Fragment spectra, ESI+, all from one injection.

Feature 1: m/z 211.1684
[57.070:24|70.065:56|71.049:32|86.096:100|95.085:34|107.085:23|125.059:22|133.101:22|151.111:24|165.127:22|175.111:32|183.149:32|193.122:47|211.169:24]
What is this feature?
Neutral losses: C2H6O to 165.127. Fragments with one fitting formula: 165.127 C11H17O+, 151.111 C10H15O+, 125.059 C7H9O2+, 107.085 C8H11+, 95.085 C7H11+, 71.049 C4H7O+, 57.070 C4H9+. No formula scored well. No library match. RT = 22.0 min

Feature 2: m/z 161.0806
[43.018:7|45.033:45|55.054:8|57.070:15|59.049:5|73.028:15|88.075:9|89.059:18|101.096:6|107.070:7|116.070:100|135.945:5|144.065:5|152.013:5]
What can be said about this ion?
Ion C7H13O4+, likely [M+H]+ of C7H12O4; structure open. Much of the strong signal is not assigned to this ion. RT = 22.0 min

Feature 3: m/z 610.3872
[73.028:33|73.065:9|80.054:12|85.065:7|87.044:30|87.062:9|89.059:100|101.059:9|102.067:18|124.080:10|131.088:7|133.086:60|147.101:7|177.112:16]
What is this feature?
Fragments with one fitting formula: 147.101 C7H15O3+, 133.086 C6H13O3+, 101.059 C5H9O2+, 89.059 C4H9O2+, 87.044 C4H7O2+, 85.065 C5H9O+, 73.065 C4H9O+, 73.028 C3H5O2+. Often a marker: 133.086 (polyethylene glycol unit), 89.059 (polyethylene glycol unit); isomers are possible. No formula scored well. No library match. RT = 22.0 min

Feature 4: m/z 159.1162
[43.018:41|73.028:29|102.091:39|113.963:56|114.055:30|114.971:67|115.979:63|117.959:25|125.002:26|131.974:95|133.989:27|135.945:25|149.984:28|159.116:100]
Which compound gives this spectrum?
Ion formula probably C12H15+. The call may need more than this one scan. Much of the strong signal is not assigned to this ion. RT = 22.1 min

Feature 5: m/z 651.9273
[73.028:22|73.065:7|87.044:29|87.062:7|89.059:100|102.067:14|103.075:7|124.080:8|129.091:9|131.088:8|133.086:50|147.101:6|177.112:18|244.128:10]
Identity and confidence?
Fragments with one fitting formula: 147.101 C7H15O3+, 133.086 C6H13O3+, 129.091 C7H13O2+, 103.075 C5H11O2+, 89.059 C4H9O2+, 87.044 C4H7O2+, 73.065 C4H9O+, 73.028 C3H5O2+. Often a marker: 133.086 (polyethylene glycol unit), 89.059 (polyethylene glycol unit); isomers are possible. No formula scored well. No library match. RT = 22.1 min

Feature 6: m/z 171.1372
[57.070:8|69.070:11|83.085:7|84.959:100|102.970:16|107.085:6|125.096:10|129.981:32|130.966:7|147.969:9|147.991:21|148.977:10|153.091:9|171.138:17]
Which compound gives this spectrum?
Ion C10H19O2+, likely [M+H]+ of C10H18O2; structure open. Much of the strong signal is not assigned to this ion. RT = 22.1 min

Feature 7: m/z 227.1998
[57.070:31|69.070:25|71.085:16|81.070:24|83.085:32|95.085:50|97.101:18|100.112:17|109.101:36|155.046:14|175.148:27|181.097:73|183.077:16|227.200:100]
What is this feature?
Composition C14H27O2+; not identified further. Possibly formed in the source. RT = 22.1 min.
Fragment ions: 227.200 precursor | 175.148 C13H19+ (loss of CH8O2) | 109.101 C8H13+ (loss of C6H14O2) | 97.101 C7H13+ (loss of C7H14O2) | 95.085 C7H11+ (loss of C7H16O2) | 83.085 C6H11+ (loss of C8H16O2) | 81.070 C6H9+ (loss of C8H18O2) | 71.085 C5H11+ (loss of C9H16O2) | 69.070 C5H9+ (loss of C9H18O2) | 57.070 C4H9+ (loss of C10H18O2)

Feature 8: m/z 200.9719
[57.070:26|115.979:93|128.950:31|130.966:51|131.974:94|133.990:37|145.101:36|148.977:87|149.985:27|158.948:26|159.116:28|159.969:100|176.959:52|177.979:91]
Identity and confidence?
Likely inorganic or metal-containing ion. RT = 22.1 min

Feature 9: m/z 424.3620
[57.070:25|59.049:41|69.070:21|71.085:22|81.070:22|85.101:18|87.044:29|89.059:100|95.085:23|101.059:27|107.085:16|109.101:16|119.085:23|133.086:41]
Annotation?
Ion formula probably C22H50NO6+. RT = 22.2 min.
Fragment ions: 119.085 C9H11+ | 109.101 C8H13+ | 107.085 C8H11+ | 101.059 C5H9O2+ | 95.085 C7H11+ | 87.044 C4H7O2+ | 85.101 C6H13+ | 81.070 C6H9+ | 71.085 C5H11+ | 69.070 C5H9+ | 59.049 C3H7O+ | 57.070 C4H9+
Possible structures for C22H46O6 [M+NH4]+ (probability): Laureth-5, CCCCCCCCCCCCOCCOCCOCCOCCOCCO: 0.30 | not listed: 0.70

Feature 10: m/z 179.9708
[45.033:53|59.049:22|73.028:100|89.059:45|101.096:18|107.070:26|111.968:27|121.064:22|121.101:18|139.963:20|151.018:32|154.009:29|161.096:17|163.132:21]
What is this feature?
No formula scored well. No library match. RT = 22.2 min

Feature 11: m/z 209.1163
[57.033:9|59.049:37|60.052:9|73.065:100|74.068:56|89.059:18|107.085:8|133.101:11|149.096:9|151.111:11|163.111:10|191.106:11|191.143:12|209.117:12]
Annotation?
Ion C12H17O3+, likely [M+H]+ of C12H16O3; structure open. RT = 22.3 min.
Fragment ions: 209.117 precursor | 191.106 C12H15O2+ (loss of H2O) | 163.111 C11H15O+ (loss of CH2O2) | 151.111 C10H15O+ (loss of C2H2O2) | 149.096 C10H13O+ (loss of C2H4O2) | 133.101 C10H13+ (loss of C2H4O3) | 107.085 C8H11+ (loss of C4H6O3) | 73.065 C4H9O+ (loss of C8H8O2) | 59.049 C3H7O+ (loss of C9H10O2) | 57.033 C3H5O+ (loss of C9H12O2)

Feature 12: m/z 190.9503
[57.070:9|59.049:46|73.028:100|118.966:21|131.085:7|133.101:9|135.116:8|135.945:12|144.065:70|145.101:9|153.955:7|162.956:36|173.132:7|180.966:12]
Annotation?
Neutral losses: CO to 162.956. No formula scored well. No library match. RT = 22.3 min

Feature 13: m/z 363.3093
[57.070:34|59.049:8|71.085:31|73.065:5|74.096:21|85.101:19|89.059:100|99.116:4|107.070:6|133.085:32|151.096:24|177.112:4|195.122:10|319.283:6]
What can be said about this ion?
Tentatively 2-[2-[2-[2-(5-methylundecoxy)ethoxy]ethoxy]ethoxy]ethanol, CCCCCCC(C)CCCCOCCOCCOCCOCCO or a related isomer (C20H42O5, [M+H]+). Class: Organooxygen compounds. RT = 22.3 min.
Fragment ions: 319.283 C18H39O4+ (loss of C2H4O) | 195.122 C8H19O5+ (loss of C12H24) | 151.096 C6H15O4+ | 107.070 C4H11O3+ | 85.101 C6H13+ | 73.065 C4H9O+ | 71.085 C5H11+ | 59.049 C3H7O+ | 57.070 C4H9+
Possible structures for C20H42O5 [M+H]+ (probability): 3,6,9,12-Tetraoxatetracosan-1-ol, CCCCCCCCCCCCOCCOCCOCCOCCO: 0.30 | 2-[2-[2-[2-(3-methylundecoxy)ethoxy]ethoxy]ethoxy]ethanol, CCCCCCCCC(C)CCOCCOCCOCCOCCO: 0.07 | 2-[2-[2-[2-(5-methylundecoxy)ethoxy]ethoxy]ethoxy]ethanol, CCCCCCC(C)CCCCOCCOCCOCCOCCO: 0.06 | 2-[2-[2-[2-(4-methylundecoxy)ethoxy]ethoxy]ethoxy]ethanol, CCCCCCCC(C)CCCOCCOCCOCCOCCO: 0.03 | not listed: 0.54

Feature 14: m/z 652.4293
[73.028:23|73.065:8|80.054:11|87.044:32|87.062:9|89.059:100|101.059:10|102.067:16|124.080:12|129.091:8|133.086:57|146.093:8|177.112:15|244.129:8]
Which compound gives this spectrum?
Fragments with one fitting formula: 133.086 C6H13O3+, 129.091 C7H13O2+, 101.059 C5H9O2+, 89.059 C4H9O2+, 87.044 C4H7O2+, 73.065 C4H9O+, 73.028 C3H5O2+. Often a marker: 133.086 (polyethylene glycol unit), 89.059 (polyethylene glycol unit); isomers are possible. No formula scored well. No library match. RT = 22.4 min

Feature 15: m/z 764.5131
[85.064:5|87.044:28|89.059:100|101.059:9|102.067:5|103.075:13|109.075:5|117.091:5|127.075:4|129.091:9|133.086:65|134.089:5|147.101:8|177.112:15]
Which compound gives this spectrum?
Fragments with one fitting formula: 147.101 C7H15O3+, 133.086 C6H13O3+, 129.091 C7H13O2+, 103.075 C5H11O2+, 101.059 C5H9O2+, 89.059 C4H9O2+, 87.044 C4H7O2+. Often a marker: 133.086 (polyethylene glycol unit), 89.059 (polyethylene glycol unit); isomers are possible. No formula scored well. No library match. RT = 22.4 min

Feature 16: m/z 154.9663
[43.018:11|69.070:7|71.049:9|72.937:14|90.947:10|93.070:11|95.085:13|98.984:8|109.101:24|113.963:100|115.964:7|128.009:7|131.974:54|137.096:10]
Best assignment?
Probably not a sample metabolite as such: iron adduct ion, FeC4H5NO2+. RT = 22.4 min

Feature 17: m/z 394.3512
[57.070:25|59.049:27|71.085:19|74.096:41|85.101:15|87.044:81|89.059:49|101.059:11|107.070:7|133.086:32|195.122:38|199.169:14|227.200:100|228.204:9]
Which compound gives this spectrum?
Ion formula probably C21H48NO5+. RT = 22.4 min.
Fragment ions: 199.169 C12H23O2+ (loss of C9H25NO3) | 195.122 C8H19O5+ (loss of C13H29N) | 107.070 C4H11O3+ | 101.059 C5H9O2+ | 87.044 C4H7O2+ | 85.101 C6H13+ | 71.085 C5H11+ | 59.049 C3H7O+ | 57.070 C4H9+

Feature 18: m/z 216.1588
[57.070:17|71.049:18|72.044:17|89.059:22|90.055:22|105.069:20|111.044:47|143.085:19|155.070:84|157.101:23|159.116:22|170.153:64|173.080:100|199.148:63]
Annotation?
Ion C11H22NO3+, likely [M+H]+ of C11H21NO3; structure open. Much of the strong signal is not assigned to this ion. RT = 22.5 min

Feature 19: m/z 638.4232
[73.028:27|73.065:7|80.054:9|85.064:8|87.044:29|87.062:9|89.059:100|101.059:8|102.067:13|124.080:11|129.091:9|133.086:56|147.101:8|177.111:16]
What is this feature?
Ion formula probably C35H60NO9+. The call may need more than this one scan. RT = 22.5 min.
Fragment ions: 147.101 C7H15O3+ | 129.091 C7H13O2+ | 101.059 C5H9O2+ | 87.044 C4H7O2+ | 85.064 C5H9O+ | 73.065 C4H9O+ | 73.028 C3H5O2+

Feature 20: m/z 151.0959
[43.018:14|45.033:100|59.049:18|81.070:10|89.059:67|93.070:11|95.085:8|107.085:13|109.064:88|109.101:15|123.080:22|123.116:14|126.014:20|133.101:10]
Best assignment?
Ion C6H15O4+, likely [M+H]+ of C6H14O4; structure open. RT = 22.5 min

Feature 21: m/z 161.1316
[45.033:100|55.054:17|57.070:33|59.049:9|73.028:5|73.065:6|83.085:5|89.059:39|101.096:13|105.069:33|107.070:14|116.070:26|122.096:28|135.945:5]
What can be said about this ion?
Ion formula probably C12H17+. The call may need more than this one scan. Much of the strong signal is not assigned to this ion. RT = 22.5 min

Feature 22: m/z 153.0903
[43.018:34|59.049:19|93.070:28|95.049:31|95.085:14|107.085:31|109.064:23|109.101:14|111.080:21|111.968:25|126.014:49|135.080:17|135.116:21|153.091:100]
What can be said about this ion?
Ion C9H13O2+, likely [M+H]+ of C9H12O2; structure open. RT = 22.5 min.
Fragment ions: 153.091 precursor | 135.080 C9H11O+ (loss of H2O) | 111.080 C7H11O+ (loss of C2H2O) | 109.101 C8H13+ (loss of CO2) | 109.064 C7H9O+ (loss of C2H4O) | 107.085 C8H11+ (loss of CH2O2) | 95.085 C7H11+ (loss of C2H2O2) | 95.049 C6H7O+ (loss of C3H6O) | 93.070 C7H9+ (loss of C2H4O2) | 59.049 C3H7O+ (loss of C6H6O) | 43.018 C2H3O+ (loss of C7H10O)

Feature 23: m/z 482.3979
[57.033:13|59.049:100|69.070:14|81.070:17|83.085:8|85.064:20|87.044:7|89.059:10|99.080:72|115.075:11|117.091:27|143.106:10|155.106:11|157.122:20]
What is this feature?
Candidate ion formulas, none certain: C32H52NO2+ (88% of fragment height). If C32H52NO2+: fragment formulas: 157.122 C9H17O2+, 155.106 C9H15O2+, 143.106 C8H15O2+, 117.091 C6H13O2+, 115.075 C6H11O2+, 99.080 C6H11O+, 87.044 C4H7O2+, 85.064 C5H9O+, 83.085 C6H11+, 81.070 C6H9+, 69.070 C5H9+, 59.049 C3H7O+, 57.033 C3H5O+. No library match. RT = 22.5 min

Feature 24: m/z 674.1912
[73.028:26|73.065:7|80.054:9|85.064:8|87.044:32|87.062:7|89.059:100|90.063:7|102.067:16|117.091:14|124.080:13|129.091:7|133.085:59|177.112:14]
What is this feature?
Candidate ion formulas, none certain: C28H36NO18+ (81% of fragment height). The first would be C28H32O18 as [M+NH4]+. If C28H36NO18+: peaks explained: 177.112 C8H17O4+, 133.085 C6H13O3+, 129.091 C7H13O2+, 117.091 C6H13O2+, 89.059 C4H9O2+, 87.044 C4H7O2+, 85.064 C5H9O+, 73.065 C4H9O+, 73.028 C3H5O2+. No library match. RT = 22.6 min

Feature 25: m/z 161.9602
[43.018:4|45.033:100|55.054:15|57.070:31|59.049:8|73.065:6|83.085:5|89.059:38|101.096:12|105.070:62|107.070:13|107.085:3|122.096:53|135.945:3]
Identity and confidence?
No formula scored well. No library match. RT = 22.6 min

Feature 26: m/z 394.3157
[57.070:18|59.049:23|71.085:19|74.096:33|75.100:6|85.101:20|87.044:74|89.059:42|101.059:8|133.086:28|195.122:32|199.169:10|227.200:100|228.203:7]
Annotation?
Ion formula probably C20H44NO6+. RT = 22.6 min.
Fragment ions: 199.169 C12H23O2+ (loss of C8H21NO4) | 195.122 C8H19O5+ (loss of C12H25NO) | 133.086 C6H13O3+ | 101.059 C5H9O2+ | 89.059 C4H9O2+ | 87.044 C4H7O2+ | 85.101 C6H13+ | 71.085 C5H11+ | 59.049 C3H7O+ | 57.070 C4H9+

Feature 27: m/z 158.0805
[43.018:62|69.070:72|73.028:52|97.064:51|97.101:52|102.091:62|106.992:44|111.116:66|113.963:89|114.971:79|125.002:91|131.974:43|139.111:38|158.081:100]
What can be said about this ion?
Ion formula probably C7H12NO3+. The call may need more than this one scan. RT = 22.6 min

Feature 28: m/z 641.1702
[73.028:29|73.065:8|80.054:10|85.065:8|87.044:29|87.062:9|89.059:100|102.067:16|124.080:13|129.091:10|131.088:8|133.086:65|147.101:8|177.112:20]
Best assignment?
Fragments with one fitting formula: 147.101 C7H15O3+, 133.086 C6H13O3+, 129.091 C7H13O2+, 89.059 C4H9O2+, 87.044 C4H7O2+, 85.065 C5H9O+, 73.065 C4H9O+, 73.028 C3H5O2+. Often a marker: 133.086 (polyethylene glycol unit), 89.059 (polyethylene glycol unit); isomers are possible. Candidate ion formulas, none certain: C28H33O17+ (80% of fragment height). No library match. RT = 22.7 min

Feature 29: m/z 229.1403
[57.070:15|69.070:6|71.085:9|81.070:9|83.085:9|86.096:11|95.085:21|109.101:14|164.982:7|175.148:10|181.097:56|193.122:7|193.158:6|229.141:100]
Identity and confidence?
Fragments with one fitting formula: 86.096 C5H12N+, 71.085 C5H11+, 57.070 C4H9+. Often a marker: 86.096 (leucine or isoleucine immonium); isomers are possible. No formula scored well. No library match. RT = 22.7 min

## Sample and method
Species: Archangium primigenium
MS platform: Orbitrap Fusion
Method: Orbitrap Fusion
Title: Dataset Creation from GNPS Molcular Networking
